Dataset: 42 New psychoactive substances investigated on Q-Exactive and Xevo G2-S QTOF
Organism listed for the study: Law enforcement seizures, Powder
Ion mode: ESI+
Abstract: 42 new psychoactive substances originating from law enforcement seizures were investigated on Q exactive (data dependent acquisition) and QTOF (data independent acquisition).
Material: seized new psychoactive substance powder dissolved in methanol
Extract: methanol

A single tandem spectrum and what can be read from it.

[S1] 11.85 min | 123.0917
123.0931 100 precursor
83.0610 21 C4H7N2+ loss of C3H4
79.0554 3 C6H7+ loss of CH4N2
ID: C7H11N2+; most likely C7H10N2 as [M+H]+. No structure assigned. Confidence 0.77.
